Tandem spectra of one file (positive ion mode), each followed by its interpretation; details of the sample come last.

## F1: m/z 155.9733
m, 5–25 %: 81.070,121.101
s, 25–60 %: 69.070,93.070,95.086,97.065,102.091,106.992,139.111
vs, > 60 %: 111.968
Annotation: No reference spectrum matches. No confident formula. Retention time: 174 s.

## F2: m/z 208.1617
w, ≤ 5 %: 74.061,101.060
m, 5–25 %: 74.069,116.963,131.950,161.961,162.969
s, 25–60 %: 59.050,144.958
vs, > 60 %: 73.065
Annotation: Ion C10H23O4+, likely [M+H]+ of C10H22O4; structure open. What was isolated is the M+1 isotope of that ion. Confidence 0.85. Retention time: 124 s.

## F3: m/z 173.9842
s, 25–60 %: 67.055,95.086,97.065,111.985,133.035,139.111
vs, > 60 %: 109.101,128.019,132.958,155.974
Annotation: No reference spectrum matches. No confident formula. Mass differences fit H2O to 155.974. Retention time: 100 s.

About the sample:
Organisms in the study include: Bacteria, Fungi
Mass spectrometer: Q Exactive Plus
Preparation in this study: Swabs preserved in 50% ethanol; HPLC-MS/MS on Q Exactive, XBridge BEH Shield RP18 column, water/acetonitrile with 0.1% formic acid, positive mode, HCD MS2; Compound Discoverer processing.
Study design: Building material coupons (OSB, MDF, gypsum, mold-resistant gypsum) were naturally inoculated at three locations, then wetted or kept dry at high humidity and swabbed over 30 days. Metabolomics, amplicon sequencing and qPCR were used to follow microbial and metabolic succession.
Material: building material coupon swab
Setting: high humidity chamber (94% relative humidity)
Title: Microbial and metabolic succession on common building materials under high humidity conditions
